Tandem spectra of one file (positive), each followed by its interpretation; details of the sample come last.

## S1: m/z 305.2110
81.0705 10 C6H9+
83.0862 8 C6H11+
93.0704 12 C7H9+
95.0864 13 C7H11+
105.0700 6 C8H9+
107.0861 21 C8H11+
109.1017 8 C8H13+
119.0860 8 C9H11+
121.1013 12 C9H13+
125.0962 13 C8H13O+
126.0916 8
133.1013 10 C10H13+
135.1170 33 C10H15+
138.0914 7
147.1169 10 C11H15+
149.1325 51 C11H17+
153.0907 7 C9H13O2+
159.1168 7 C12H15+
166.0865 6
173.1327 6 C13H17+
180.1020 100
205.1229 6 C13H17O2+
223.1326 6 C13H19O3+ (loss of C6H10)
229.1956 31 C17H25+ (loss of C2H4O3)
231.2105 6 C17H27+ (loss of C2H2O3)
259.2056 7 C18H27O+ (loss of CH2O2)
287.2016 7 C19H27O2+ (loss of H2O)
305.2111 42 C19H29O3+ (precursor)
-> The ion is C19H29O3+. Confidence 1.00. Eluted at 4.6 min.

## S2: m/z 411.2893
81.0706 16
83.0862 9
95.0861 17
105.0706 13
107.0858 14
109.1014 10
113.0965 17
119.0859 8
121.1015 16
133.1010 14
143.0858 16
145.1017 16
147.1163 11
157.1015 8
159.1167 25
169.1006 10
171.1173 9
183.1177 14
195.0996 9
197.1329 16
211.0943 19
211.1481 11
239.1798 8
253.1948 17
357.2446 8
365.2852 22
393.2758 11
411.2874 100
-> Mass differences fit CH2O2 to 365.2852. Fragments with one fitting formula: 171.1173 C13H15+, 159.1167 C12H15+, 157.1015 C12H13+, 145.1017 C11H13+, 143.0858 C11H11+, 133.1010 C10H13+, 121.1015 C9H13+, 119.0859 C9H11+, 113.0965 C7H13O+, 109.1014 C8H13+, 107.0858 C8H11+, 105.0706 C8H9+, 95.0861 C7H11+, 83.0862 C6H11+. No confident formula. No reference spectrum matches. Eluted at 4.6 min.

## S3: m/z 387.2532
81.0706 11 C6H9+
93.0706 6 C7H9+
95.0862 14 C7H11+
102.0553 10
105.0701 6 C8H9+
107.0860 6 C8H11+
109.1016 5 C8H13+
119.0860 8 C9H11+
121.0648 7 C8H9O+
121.1014 7 C9H13+
133.1013 11 C10H13+
145.1014 8 C11H13+
147.1169 10 C11H15+
149.0961 10 C10H13O+
157.1017 7 C12H13+
159.1173 8 C12H15+
171.1167 6 C13H15+
173.0966 20 C12H13O+
175.1120 17 C12H15O+
187.1120 8 C13H15O+
191.1073 7 C12H15O2+
201.1276 6 C14H17O+
227.1434 7 C16H19O+
333.2204 9
351.2318 19 C24H31O2+ (loss of 2 H2O)
369.2422 100 C24H33O3+ (loss of H2O)
370.2460 16
387.2536 32 C24H35O4+ (precursor)
-> C24H35O4+; most likely C24H34O4 as [M+H]+. No structure assigned. Class: Steroids and steroid derivatives. Confidence 0.87. Eluted at 4.8 min.

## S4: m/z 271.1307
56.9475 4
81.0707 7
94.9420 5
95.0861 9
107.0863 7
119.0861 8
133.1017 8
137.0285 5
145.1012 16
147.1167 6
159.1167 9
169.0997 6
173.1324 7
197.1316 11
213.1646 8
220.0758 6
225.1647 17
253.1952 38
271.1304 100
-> The ion is C15H20NaO3+. This ion alone may not settle the call. Eluted at 4.8 min.

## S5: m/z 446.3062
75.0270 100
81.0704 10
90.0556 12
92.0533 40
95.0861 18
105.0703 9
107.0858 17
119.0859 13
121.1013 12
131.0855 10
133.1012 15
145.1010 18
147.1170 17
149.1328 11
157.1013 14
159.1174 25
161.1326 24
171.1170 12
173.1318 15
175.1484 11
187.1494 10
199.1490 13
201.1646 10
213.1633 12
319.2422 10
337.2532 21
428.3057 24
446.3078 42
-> Fragments with one fitting formula: 171.1170 C13H15+, 161.1326 C12H17+, 159.1174 C12H15+, 157.1013 C12H13+, 149.1328 C11H17+, 147.1170 C11H15+, 145.1010 C11H13+, 133.1012 C10H13+, 131.0855 C10H11+, 121.1013 C9H13+, 119.0859 C9H11+, 107.0858 C8H11+, 105.0703 C8H9+, 95.0861 C7H11+, 90.0556 C3H8NO2+, 81.0704 C6H9+. No confident formula. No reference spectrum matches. Eluted at 4.7 min.

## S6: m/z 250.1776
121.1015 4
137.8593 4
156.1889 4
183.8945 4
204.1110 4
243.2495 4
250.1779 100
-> The ion is C13H25NNaO2+. This ion alone may not settle the call. Eluted at 4.7 min.

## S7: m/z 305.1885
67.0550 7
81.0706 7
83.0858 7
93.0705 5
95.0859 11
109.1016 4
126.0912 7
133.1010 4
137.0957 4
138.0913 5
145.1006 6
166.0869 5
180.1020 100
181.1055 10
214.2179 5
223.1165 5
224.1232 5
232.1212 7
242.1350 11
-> Fragments with one fitting formula: 166.0869 C9H12NO2+, 126.0912 C7H12NO+, 95.0859 C7H11+, 83.0858 C6H11+. No confident formula. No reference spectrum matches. Eluted at 4.7 min.

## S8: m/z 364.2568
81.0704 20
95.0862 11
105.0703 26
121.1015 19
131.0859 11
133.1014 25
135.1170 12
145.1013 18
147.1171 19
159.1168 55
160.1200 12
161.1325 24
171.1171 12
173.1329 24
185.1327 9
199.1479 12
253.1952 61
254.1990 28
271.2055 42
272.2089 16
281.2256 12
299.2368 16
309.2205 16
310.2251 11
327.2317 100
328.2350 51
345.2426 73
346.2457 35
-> C22H35O4+; most likely C22H34O4 as [M+H]+. No structure assigned. The selected precursor is its M+1 isotope peak. Confidence 0.74. Eluted at 4.7 min.

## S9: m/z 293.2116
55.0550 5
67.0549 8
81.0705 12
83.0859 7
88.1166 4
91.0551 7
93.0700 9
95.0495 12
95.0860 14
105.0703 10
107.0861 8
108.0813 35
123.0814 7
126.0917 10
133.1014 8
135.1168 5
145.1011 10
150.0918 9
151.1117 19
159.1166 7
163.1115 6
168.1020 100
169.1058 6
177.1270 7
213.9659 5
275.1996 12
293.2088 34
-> The ion is C18H29O3+. Some main peaks are unassigned, so the spectrum may be mixed. Eluted at 4.7 min.

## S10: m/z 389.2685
81.0706 17 C6H9+
93.0704 11 C7H9+
95.0860 13 C7H11+
105.0705 8 C8H9+
107.0859 15 C8H11+
109.1016 8 C8H13+
119.0854 13 C9H11+
121.1015 10 C9H13+
131.0858 9 C10H11+
133.1013 13 C10H13+
145.1013 16 C11H13+
147.1169 17 C11H15+
157.1011 11 C12H13+
159.1169 21 C12H15+
161.1324 9 C12H17+
175.1120 11 C12H15O+
199.1479 11 C15H19+
211.1478 8 C16H19+
255.2107 13 C19H27+
307.2416 11 C23H31+ (loss of CH6O4)
317.2252 12
325.2517 13
335.2364 40 C24H31O+ (loss of 3 H2O)
353.2475 100 C24H33O2+ (loss of 2 H2O)
354.2525 12
371.2581 80 C24H35O3+ (loss of H2O)
372.2624 9
389.2689 63 C24H37O4+ (precursor)
-> [M+H-2H2O]+ of C24H40O6; probably CC(CCC(=O)O)C1CCC2C3C(O)C(O)C4CC(O)CCC4(C)C3CC(O)C12C or a near isomer. Class: Steroids and steroid derivatives. Confidence 0.82. Eluted at 4.6 min.
Chance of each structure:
- 11% 3beta,7alpha,12alpha-Trihydroxychol-5-en-24-oic Acid, CC(CCC(=O)O)C1CCC2C3C(O)C=C4CC(O)CCC4(C)C3CC(O)C12C as [M+H-H2O]+
- 5% CC(CCC(=O)O)C1CCC2C3C(O)C(O)C4CC(O)CCC4(C)C3CC(O)C12C as [M+H-2H2O]+
- 4% CC(CCC(=O)O)C1CCC2C3C(=O)C(O)C4CC(O)CCC4(C)C3CCC12C as [M+H-H2O]+
- 80% something else

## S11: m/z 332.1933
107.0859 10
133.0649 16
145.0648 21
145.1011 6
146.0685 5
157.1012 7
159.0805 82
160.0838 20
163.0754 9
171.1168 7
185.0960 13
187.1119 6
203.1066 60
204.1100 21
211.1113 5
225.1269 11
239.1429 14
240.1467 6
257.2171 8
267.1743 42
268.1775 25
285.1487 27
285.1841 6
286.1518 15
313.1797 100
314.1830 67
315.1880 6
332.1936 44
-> Tentatively 15-Hydroxy-7-oxodehydroabietic acid, CC(C)(O)c1ccc2c(c1)C(=O)CC1C(C)(C(=O)O)CCCC21C or a related isomer (C20H26O4, [M+H]+). The selected precursor is its M+1 isotope peak. Confidence 0.63. Eluted at 4.6 min.

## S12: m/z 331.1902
81.0706 17 C6H9+
95.0860 12 C7H11+
107.0862 12 C8H11+
133.1011 9 C10H13+
135.1176 8 C10H15+
145.0646 10 C10H9O+
145.1014 8 C11H13+
147.1170 26 C11H15+
151.1121 8 C10H15O+
157.1016 10 C12H13+
159.0804 38 C11H11O+
163.0751 11 C10H11O2+
193.1225 29 C12H17O2+
203.1069 46 C13H15O2+
211.1478 10 C16H19+
238.2528 21
239.1788 16 C18H23+ (loss of C2H4O4)
256.2119 9
257.1897 9 C18H25O+ (loss of C2H2O3)
266.2477 99
267.1742 35 C19H23O+ (loss of CH2O2 + H2O)
267.2510 30
284.2584 65
285.1490 21 C18H21O3+ (loss of C2H6O)
285.1850 48 C19H25O2+ (loss of CH2O2)
285.2618 16
313.1798 71 C20H25O3+ (loss of H2O)
331.1899 100 C20H27O4+ (precursor)
-> Tentative composition C20H27O4+. Confidence 0.88. Eluted at 4.7 min.

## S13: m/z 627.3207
83.0861 6 C6H11+
108.0812 10 C7H10N+
126.0912 18 C7H12NO+
150.0914 100 C9H12NO+
151.0940 4
166.0685 23 C9H12NS+
168.0480 15 C8H10NOS+
168.1020 21 C9H14NO2+
180.1020 10 C10H14NO2+
210.0575 22 C8H10N4OS+•
233.1648 17 C14H21N2O+
275.1754 77 C16H23N2O2+
291.1528 8 C16H23N2OS+
293.1858 36 C16H25N2O3+
335.1409 22
527.0143 5
621.3587 4
-> C33H47N4O6S+; most likely C33H46N4O6S as [M+H]+. No structure assigned. Confidence 0.81. Eluted at 4.6 min.

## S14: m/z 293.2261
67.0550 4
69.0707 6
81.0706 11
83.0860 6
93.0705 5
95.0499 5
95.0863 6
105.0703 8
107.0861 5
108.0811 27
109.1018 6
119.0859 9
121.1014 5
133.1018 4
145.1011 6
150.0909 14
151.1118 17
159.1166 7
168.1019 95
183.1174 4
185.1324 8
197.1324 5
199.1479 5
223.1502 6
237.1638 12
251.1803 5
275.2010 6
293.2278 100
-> Tentative composition C22H29+. This ion alone may not settle the call. Some main peaks are unassigned, so the spectrum may be mixed. Eluted at 4.6 min.

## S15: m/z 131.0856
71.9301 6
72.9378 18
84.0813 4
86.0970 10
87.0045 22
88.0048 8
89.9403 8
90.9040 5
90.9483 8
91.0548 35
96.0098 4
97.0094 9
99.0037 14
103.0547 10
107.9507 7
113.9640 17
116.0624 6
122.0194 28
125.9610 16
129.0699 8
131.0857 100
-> Mass differences fit C2H4 to 103.0547. Fragments with one fitting formula: 129.0699 C10H9+, 103.0547 C8H7+, 91.0548 C7H7+. No confident formula. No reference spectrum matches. Eluted at 4.6 min.

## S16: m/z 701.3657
337.1769 13 C20H26NaO3+
351.1564 20 C20H24NaO4+
352.1614 4
355.1883 37 C20H28NaO4+
369.1674 100 C20H26NaO5+
370.1723 10
-> Tentative composition C40H54NaO9+. Confidence 0.60. Eluted at 4.6 min.

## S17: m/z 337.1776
55.0551 5 C4H7+
67.0551 5 C5H7+
81.0705 7 C6H9+
90.9829 5
93.0709 6 C7H9+
95.0863 10 C7H11+
105.0700 6 C8H9+
107.0860 7 C8H11+
109.1018 7 C8H13+
119.0853 5 C9H11+
133.1008 5 C10H13+
135.1175 5 C10H15+
145.1017 7 C11H13+
151.0754 5 C9H11O2+
159.1171 10 C12H15+
169.1006 4 C13H13+
173.1327 6 C13H17+
195.1151 6
199.1489 9 C15H19+
209.1333 9 C16H17+
210.1343 4
211.1476 5 C16H19+
213.1656 6
223.1494 6 C17H19+
227.1445 6
241.1582 7 C17H21O+ (loss of C3H5NaO2)
319.2434 25
337.1772 100 C20H26NaO3+ (precursor)
-> C20H26NaO3+; most likely C20H26O3 as [M+Na]+. No structure assigned. A better scan would help confirm this. Confidence 0.82. Eluted at 4.6 min.
Chance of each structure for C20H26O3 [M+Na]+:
- 29% 4-Oxoretinoic acid, CC(C=CC1=C(C)C(=O)CCC1(C)C)=CC=CC(C)=CC(=O)O
- 6% CC1CC(=O)CC2=CCC3C4CCC(=O)C4(C)CCC3C21C=O
- 65% something else

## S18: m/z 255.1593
57.0707 9 C4H9+
81.0705 6 C6H9+
95.0861 10 C7H11+
107.0860 5 C8H11+
109.1014 21 C8H13+
110.9641 4
123.1172 4 C9H15+
125.0961 6 C8H13O+
130.0655 37
131.0855 6 C10H11+
133.1008 5 C10H13+
135.0804 4 C9H11O+
137.0964 9 C9H13O+
139.0750 9 C8H11O2+
145.1015 6 C11H13+
147.1167 5 C11H15+
149.1328 11 C11H17+
151.1111 5 C10H15O+
151.1484 15 C11H19+
157.1023 7 C12H13+ (loss of C2H10O4)
159.1168 10 C12H15+ (loss of C2H8O4)
173.1315 7
176.9390 4
185.1078 5
188.0090 5
195.1382 100 C12H19O2+ (loss of C2H4O2)
196.1416 8
227.1809 5
-> C14H23O4+; most likely C14H22O4 as [M+H]+. No structure assigned. A better scan would help confirm this. Confidence 0.85. Eluted at 4.8 min.

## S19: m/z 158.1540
57.0707 10 C4H9+
102.0918 37 C5H12NO+ (loss of C4H8)
105.0701 2
117.0700 3
131.0858 4
144.0936 2
158.1541 100 C9H20NO+ (precursor)
-> C9H20NO+; most likely C9H19NO as [M+H]+. No structure assigned. A better scan would help confirm this. Confidence 0.79. Eluted at 4.6 min.

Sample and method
Sample origin: Rattus norvegicus
Instrument: Q Exactive
Study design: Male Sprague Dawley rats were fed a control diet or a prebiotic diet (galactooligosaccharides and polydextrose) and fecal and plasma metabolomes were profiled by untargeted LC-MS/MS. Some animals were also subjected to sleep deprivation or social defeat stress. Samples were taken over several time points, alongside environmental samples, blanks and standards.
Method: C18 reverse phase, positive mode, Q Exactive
Time: time point 2
Strain: Sprague Dawley
Material: feces
Extract: methanol-water methanol-water (1:1)
Latitude and longitude as deposited: 42.06 N, 87.67 W
Treatment: prebiotic diet (GOS and polydextrose)
Dataset: ONR Primary - Stool and Plasma
